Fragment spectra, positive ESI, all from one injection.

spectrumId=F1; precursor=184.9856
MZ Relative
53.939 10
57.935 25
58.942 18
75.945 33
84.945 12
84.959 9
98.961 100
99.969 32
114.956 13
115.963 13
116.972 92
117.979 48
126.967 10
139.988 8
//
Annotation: Likely inorganic or metal-containing ion. (p = 0.80). It comes off at 525 s.

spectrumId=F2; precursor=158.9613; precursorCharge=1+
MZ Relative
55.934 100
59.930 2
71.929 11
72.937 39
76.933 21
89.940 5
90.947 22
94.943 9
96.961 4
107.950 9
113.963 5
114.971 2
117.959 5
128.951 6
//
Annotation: Likely inorganic or metal-containing ion. (p = 0.80). It comes off at 526 s.

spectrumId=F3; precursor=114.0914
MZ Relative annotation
55.018 13 C3H3O+
55.054 31 C4H7+
58.065 16 C3H8N+
67.054 11 C5H7+
68.049 9 C4H6N+
69.070 50 C5H9+
72.080 8 C4H10N+
72.937 100
79.054 65 C6H7+
90.947 49
91.000 6
96.081 25 C6H10N+
97.065 8 C6H9O+
114.091 85 precursor
//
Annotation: C6H12NO+; most likely C6H11NO as [M+H]+. No structure assigned. (p = 0.79). It comes off at 526 s.
Candidates, with the chance of each: Caprolactam, OC1=NCCCCC1 as [M+H]+ (0.12); Aminocaproic acid, NCCCCCC(=O)O as [M+H-H2O]+ (0.04); Leucine, CC(C)CC(N)C(=O)O as [M+H-H2O]+ (0.04); 3-iminohexan-2-one, CCCC(=N)C(C)=O as [M+H]+ (0.03); something else (0.77)

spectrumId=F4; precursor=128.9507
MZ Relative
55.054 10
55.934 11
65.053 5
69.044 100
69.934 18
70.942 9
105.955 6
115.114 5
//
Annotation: Formula: undetermined. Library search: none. It comes off at 526 s.

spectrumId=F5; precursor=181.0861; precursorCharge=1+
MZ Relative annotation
57.935 52
70.942 33
78.046 20 C6H6+•
79.054 16 C6H7+
91.054 50 C7H7+
95.049 26 C6H7O+
98.961 24
111.968 41
116.972 76
123.044 17 C7H7O2+
136.052 19 C8H8O2+•
137.060 46 C8H9O2+
148.052 100 C9H8O2+•
181.086 18 precursor
//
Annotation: Tentatively 3,4,5-Trimethoxybenzyl alcohol, COc1cc(CO)cc(OC)c1OC or a related isomer (C10H14O4, [M+H-H2O]+). (p = 0.52). It comes off at 527 s.
Candidates for C10H14O4 [M+H-H2O]+, with the chance of each: 3,4,5-Trimethoxybenzyl alcohol, COc1cc(CO)cc(OC)c1OC (0.48); something else (0.52)

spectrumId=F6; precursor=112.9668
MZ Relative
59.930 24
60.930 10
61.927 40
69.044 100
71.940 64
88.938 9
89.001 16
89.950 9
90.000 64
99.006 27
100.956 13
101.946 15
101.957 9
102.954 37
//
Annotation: Likely inorganic or metal-containing ion. (p = 0.80). It comes off at 527 s.

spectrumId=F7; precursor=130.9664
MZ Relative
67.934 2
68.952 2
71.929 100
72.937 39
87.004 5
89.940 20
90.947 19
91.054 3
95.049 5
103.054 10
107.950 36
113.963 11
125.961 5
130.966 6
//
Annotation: Likely inorganic or metal-containing ion. (p = 0.80). It comes off at 527 s.

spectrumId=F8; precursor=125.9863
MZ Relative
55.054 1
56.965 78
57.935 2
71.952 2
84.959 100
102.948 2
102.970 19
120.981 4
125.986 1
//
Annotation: Reads as calcium adduct ion (CaC3H4NO2+). (p = 0.65). It comes off at 527 s.

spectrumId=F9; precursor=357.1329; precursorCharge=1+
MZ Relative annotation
103.054 4
131.049 15 C9H7O+
135.044 100 C8H7O2+
136.048 2
137.060 19 C8H9O2+
149.060 2
163.075 6 C10H11O2+
175.039 2
175.076 1
203.086 1
231.081 3
261.091 2
263.107 1
289.086 2
//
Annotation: Tentatively Haplomyrfolin, COc1cc(CC2COC(=O)C2Cc2ccc3c(c2)OCO3)ccc1O or a related isomer (C20H20O6, [M+H]+). Likely class: Furanoid lignans. (p = 0.52). It comes off at 527 s.
Candidates for C20H20O6 [M+H]+, with the chance of each: Haplomyrfolin, COc1cc(CC2COC(=O)C2Cc2ccc3c(c2)OCO3)ccc1O (0.28); Pluviatolide, COc1cc(CC2C(=O)OCC2Cc2ccc3c(c2)OCO3)ccc1O (0.04); something else (0.68)

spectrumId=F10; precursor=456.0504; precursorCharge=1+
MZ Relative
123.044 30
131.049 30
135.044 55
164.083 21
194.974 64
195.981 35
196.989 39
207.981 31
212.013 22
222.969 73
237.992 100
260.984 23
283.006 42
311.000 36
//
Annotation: Likely metal adduct ion. (p = 0.59). It comes off at 528 s.

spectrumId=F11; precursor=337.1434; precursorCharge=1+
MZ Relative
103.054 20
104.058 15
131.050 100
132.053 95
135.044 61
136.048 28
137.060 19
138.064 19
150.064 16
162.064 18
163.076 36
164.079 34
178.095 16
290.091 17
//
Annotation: Composition C21H21O4+; not identified further. A better scan would help confirm this. It comes off at 528 s.

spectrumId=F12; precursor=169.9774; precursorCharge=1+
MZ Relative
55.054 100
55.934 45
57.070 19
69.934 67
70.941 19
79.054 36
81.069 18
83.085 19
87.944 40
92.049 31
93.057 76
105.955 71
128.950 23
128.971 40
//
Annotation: Formula: undetermined. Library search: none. It comes off at 528 s.

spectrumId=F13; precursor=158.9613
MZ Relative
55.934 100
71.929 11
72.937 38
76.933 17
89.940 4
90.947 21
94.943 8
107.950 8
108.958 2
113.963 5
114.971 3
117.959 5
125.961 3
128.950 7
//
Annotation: Likely inorganic or metal-containing ion. (p = 0.80). It comes off at 529 s.

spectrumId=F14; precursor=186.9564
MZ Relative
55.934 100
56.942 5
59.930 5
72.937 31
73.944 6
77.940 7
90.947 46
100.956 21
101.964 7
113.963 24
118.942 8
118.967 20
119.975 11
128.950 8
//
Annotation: Likely inorganic or metal-containing ion. (p = 0.80). It comes off at 529 s.

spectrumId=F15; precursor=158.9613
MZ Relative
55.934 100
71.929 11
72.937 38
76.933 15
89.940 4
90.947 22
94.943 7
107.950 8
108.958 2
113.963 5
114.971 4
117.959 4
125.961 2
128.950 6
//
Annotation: Likely inorganic or metal-containing ion. (p = 0.80). It comes off at 532 s.

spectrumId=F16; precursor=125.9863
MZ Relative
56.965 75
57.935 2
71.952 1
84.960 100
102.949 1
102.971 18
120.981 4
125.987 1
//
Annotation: Reads as calcium adduct ion (CaC3H4NO2+). (p = 0.65). It comes off at 532 s.

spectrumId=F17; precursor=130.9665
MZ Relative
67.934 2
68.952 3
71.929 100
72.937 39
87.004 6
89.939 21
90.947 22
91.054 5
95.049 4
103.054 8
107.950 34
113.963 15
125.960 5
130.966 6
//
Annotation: Likely inorganic or metal-containing ion. (p = 0.80). It comes off at 533 s.

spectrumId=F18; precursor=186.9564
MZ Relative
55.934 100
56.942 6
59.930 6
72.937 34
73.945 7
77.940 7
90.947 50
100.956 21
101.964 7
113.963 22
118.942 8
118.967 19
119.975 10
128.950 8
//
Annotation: Likely inorganic or metal-containing ion. (p = 0.80). It comes off at 533 s.

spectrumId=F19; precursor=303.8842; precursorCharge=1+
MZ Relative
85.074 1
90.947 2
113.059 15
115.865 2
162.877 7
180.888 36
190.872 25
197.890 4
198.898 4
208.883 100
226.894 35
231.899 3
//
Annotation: Likely inorganic or metal-containing ion. (p = 0.80). It comes off at 533 s.

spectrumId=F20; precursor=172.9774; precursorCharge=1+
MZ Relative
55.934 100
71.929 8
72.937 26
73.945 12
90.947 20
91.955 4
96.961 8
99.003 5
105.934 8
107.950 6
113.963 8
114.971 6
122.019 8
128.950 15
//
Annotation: Likely inorganic or metal-containing ion. (p = 0.80). It comes off at 534 s.

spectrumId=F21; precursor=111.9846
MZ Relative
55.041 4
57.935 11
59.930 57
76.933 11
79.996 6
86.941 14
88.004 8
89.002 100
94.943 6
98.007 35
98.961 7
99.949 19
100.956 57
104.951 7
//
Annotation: Likely inorganic or metal-containing ion. (p = 0.80). It comes off at 534 s.

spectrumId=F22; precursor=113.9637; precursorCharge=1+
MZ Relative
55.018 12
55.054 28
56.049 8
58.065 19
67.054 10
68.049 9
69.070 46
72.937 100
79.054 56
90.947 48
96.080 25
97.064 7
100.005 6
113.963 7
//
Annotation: Formula: undetermined. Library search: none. It comes off at 535 s.

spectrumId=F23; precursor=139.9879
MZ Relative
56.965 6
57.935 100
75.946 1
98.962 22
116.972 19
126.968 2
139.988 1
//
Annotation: Likely inorganic or metal-containing ion. (p = 0.80). It comes off at 535 s.

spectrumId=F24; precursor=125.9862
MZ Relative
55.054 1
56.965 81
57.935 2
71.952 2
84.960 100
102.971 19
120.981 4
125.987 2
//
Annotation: Reads as calcium adduct ion (CaC3H4NO2+). (p = 0.65). It comes off at 536 s.

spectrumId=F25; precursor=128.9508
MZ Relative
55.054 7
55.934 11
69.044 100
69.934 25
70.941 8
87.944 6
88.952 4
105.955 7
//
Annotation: Formula: undetermined. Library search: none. It comes off at 538 s.

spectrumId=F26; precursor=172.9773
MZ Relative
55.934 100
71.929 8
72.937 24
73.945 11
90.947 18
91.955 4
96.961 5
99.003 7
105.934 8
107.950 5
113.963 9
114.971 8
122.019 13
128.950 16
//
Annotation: Likely inorganic or metal-containing ion. (p = 0.80). It comes off at 539 s.

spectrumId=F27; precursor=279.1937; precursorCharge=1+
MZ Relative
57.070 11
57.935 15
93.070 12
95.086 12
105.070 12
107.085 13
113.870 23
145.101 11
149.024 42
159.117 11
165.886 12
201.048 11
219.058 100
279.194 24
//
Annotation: By mass alone: 145.101 C11H13+, 107.085 C8H11+, 105.070 C8H9+, 95.086 C7H11+, 93.070 C7H9+, 57.070 C4H9+. Formula: undetermined. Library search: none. It comes off at 539 s.

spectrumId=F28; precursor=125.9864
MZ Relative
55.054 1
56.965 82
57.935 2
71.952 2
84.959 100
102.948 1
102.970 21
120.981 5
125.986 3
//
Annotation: Reads as calcium adduct ion (CaC3H4NO2+). (p = 0.65). It comes off at 539 s.

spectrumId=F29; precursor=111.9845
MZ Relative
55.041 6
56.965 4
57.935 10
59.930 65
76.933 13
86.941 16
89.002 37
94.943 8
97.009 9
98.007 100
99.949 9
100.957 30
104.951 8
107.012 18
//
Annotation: Likely inorganic or metal-containing ion. (p = 0.80). It comes off at 540 s.

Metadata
Species: Piper nigrum
Method: Orbitrap ID-X, LC-MS/MS
Project: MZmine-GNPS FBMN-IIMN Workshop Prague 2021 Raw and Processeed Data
